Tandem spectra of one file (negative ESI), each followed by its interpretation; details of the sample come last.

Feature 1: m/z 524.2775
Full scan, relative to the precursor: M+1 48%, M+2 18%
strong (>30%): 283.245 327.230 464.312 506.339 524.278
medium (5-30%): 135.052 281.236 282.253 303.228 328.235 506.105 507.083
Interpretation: Best ion formula, uncertain: C27H43NO7P-. This scan alone may not settle the call. Eluted at 177 s.

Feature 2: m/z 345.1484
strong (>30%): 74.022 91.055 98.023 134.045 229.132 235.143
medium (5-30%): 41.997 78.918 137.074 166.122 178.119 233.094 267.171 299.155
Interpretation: Low-mass fragments fit 91.055 C7H7-. Eluted at 172 s.

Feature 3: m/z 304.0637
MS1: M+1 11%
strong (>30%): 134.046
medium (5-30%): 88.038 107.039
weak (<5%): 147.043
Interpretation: Tentatively Adenosine, Nc1ncnc2c1ncn2C1OC(CO)C(O)C1O or a related isomer (C10H13N5O4, [M+Cl]-). What was isolated is the M+2 isotope of that ion. Eluted at 171 s.

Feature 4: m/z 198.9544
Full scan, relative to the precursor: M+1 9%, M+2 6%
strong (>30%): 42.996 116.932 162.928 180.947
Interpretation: Reads as inorganic or metal-containing ion. Eluted at 175 s.

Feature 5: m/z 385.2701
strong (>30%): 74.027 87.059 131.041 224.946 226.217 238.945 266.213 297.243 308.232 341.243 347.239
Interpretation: Best ion formula, uncertain: C20H37N2O5-. Eluted at 173 s.
Candidates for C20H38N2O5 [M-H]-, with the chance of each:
- CCCCCCCCCCCCCC(=O)NCC(=O)NC(C(=O)O)C(C)O (in silico), p=12%
- CCCCCCCCCCCCCC(=O)NC(C(=O)NCC(=O)O)C(C)O (in silico), p=6%
- other, p=82%
Assigned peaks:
- 341.243 C18H33N2O4-
- 297.243 C18H33O3-
- 266.213 C16H28NO2-
- 226.217 C14H28NO-

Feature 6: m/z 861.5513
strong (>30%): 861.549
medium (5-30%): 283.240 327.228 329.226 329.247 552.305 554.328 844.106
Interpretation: Tentatively the lipid PI 36:2 (C45H83O13P, [M-H]-). This scan alone may not settle the call. Eluted at 178 s.
Assigned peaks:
- 861.549 C45H82O13P- (precursor)
- 329.247 C22H33O2-
- 327.228 C15H36O5P-

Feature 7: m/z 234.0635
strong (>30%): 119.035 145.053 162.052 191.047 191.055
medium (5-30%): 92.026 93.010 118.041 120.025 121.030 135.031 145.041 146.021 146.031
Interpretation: Ion formula C9H8N5O3-; adduct and structure open. This scan alone may not settle the call. Eluted at 175 s.

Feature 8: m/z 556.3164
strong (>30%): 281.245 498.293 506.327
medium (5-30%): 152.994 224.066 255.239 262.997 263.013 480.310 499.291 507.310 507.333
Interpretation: Ion formula C26H52ClNO7P-; adduct and structure open. This scan alone may not settle the call. Eluted at 174 s.

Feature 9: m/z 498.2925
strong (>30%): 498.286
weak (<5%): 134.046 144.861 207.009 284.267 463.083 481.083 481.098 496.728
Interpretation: Best ion formula, uncertain: C26H44NO6S-. This scan alone may not settle the call. Eluted at 170 s.

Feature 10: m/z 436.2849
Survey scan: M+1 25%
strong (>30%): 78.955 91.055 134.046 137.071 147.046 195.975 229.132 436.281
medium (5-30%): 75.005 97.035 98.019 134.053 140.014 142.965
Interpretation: Best ion formula, uncertain: C21H43NO6P-. This scan alone may not settle the call. Eluted at 178 s.

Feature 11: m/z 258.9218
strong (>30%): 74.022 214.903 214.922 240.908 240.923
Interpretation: Reads as inorganic or metal-containing ion. Eluted at 175 s.

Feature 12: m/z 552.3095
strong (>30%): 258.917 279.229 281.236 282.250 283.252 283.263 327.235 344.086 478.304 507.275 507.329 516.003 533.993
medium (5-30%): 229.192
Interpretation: Best ion formula, uncertain: C29H47NO7P-. This scan alone may not settle the call. Eluted at 176 s.

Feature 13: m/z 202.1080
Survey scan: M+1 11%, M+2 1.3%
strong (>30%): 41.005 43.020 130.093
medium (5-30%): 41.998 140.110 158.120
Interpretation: Ion formula C9H16NO4-; adduct and structure open. This scan alone may not settle the call. Some main peaks are unassigned, so the spectrum may be mixed. Eluted at 176 s.

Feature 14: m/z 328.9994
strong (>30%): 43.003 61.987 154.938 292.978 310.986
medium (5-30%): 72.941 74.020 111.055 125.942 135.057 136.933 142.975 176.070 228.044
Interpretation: Reads as inorganic or metal-containing ion. The spectrum may be mixed. Eluted at 176 s.

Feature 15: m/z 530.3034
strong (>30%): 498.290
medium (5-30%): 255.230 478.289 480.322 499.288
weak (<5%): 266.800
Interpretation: Best ion formula, uncertain: C24H50ClNO7P-. This scan alone may not settle the call. Eluted at 173 s.

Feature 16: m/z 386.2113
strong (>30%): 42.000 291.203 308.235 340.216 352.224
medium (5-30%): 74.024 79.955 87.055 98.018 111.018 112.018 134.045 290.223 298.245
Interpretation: Likely formula C18H33N3O4S ([M-H]-, ion C18H32N3O4S-). Likely class: Carboxylic acids and derivatives. This scan alone may not settle the call. The spectrum may be mixed. Eluted at 174 s.
Assigned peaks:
- 352.224 C18H30N3O4-
- 308.235 C17H30N3O2-
- 290.223 C17H28N3O-
- 134.045 C4H8NO4-
- 74.024 C2H4NO2-

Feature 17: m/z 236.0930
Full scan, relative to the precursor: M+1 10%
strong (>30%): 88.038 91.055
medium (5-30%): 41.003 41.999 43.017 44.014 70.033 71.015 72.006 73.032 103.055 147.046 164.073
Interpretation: Ion formula C12H14NO4-; adduct and structure open. This scan alone may not settle the call. Some main peaks are unassigned, so the spectrum may be mixed. Eluted at 171 s.

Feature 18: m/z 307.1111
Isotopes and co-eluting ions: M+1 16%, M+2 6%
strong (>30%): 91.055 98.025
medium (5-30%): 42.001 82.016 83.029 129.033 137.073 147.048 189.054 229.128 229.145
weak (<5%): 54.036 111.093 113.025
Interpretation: Best ion formula, uncertain: C15H19N2O3S-. This spectrum alone may not be enough to confirm it. Eluted at 177 s.
Candidates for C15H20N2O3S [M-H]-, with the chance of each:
- benzylpenilloic acid, CC1(C)SC(CNC(=O)Cc2ccccc2)NC1C(=O)O, p=44%
- other, p=56%
Assigned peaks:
- 147.048 C6H11O2S-
- 111.093 C6H11N2-
- 98.025 C4H4NO2-
- 91.055 C7H7-

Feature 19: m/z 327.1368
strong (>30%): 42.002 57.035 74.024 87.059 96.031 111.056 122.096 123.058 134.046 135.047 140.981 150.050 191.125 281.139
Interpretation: Low-mass fragments fit 111.056 C5H7N2O-, 74.024 C2H4NO2-, 57.035 C3H5O-. Eluted at 176 s.

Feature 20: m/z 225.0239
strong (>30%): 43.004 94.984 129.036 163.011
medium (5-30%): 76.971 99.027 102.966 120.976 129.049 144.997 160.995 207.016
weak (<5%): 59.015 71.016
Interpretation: Best ion formula, uncertain: C5H6N4NaO5-. Another ion of the same compound would help confirm this. Some main peaks are unassigned, so the spectrum may be mixed. Eluted at 173 s.

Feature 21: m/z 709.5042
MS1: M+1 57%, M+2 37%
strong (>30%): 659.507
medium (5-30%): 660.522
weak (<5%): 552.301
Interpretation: Best ion formula, uncertain: C37H75ClN2O6P-. Another ion of the same compound would help confirm this. Eluted at 176 s.

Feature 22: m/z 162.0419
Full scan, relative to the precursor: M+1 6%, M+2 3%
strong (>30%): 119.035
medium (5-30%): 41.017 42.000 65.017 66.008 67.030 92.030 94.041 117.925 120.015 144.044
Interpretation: Best ion formula, uncertain: C6H4N5O-. May be an in-source fragment. Eluted at 177 s.
Assigned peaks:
- 119.035 C5H3N4-
- 94.041 C4H4N3-
- 67.030 C3H3N2-

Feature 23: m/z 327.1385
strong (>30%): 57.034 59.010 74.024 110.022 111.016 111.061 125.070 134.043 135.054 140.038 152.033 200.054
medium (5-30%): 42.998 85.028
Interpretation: Low-mass fragments fit 74.024 C2H4NO2-, 57.034 C3H5O-. Eluted at 175 s.

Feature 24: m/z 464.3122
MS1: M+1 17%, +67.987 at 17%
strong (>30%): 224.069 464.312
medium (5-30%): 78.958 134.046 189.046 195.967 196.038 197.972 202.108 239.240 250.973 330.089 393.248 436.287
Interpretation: Best ion formula, uncertain: C23H47NO6P-. This scan alone may not settle the call. Eluted at 177 s.

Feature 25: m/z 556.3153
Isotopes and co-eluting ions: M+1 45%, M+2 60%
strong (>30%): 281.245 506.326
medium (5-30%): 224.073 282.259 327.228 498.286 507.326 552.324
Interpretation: Ion formula C26H52ClNO7P-; adduct and structure open. Eluted at 176 s.

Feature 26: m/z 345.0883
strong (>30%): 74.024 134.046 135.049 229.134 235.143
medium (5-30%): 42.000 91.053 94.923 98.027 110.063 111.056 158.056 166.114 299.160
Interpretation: Low-mass fragments fit 111.056 C5H7N2O-, 74.024 C2H4NO2-. The spectrum may be mixed. Eluted at 171 s.

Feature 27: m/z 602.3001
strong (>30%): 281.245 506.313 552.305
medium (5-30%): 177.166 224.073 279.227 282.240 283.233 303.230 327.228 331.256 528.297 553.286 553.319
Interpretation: Best ion formula, uncertain: C30H50ClNO7P-. This scan alone may not settle the call. Eluted at 176 s.

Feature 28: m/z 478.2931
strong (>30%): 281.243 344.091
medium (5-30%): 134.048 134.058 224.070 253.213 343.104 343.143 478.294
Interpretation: Best ion formula, uncertain: C23H45NO7P-. Some main peaks are unassigned, so the spectrum may be mixed. Eluted at 176 s.

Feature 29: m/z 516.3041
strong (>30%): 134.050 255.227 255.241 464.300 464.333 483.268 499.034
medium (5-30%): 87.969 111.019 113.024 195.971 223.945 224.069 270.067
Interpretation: Low-mass fragments fit 113.024 C5H5O3-, 111.019 C4H3N2O2-. Eluted at 178 s.

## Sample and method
Organism or sample type: Homo sapiens
Acquired on: ABI Sciex 6600 TripleTOF
Preparation in this study: Cells washed with PBS, extracted with cold methanol/acetonitrile (1:1), dried, redissolved in acetonitrile/water; HILIC (BEH Amide) with ammonium acetate/hydroxide and acetonitrile gradient; AB Sciex 6600 TripleTOF, positive and negative modes.
This injection: material: Cultured cells; genotype: circLARP2 knockout; strain: PLC/PRF/5 (PLC) hepatocellular carcinoma cell line; chromatography: HILIC; ACQUITY UPLC BEH Amide (100 x 2.1mm,1.7um)
Project: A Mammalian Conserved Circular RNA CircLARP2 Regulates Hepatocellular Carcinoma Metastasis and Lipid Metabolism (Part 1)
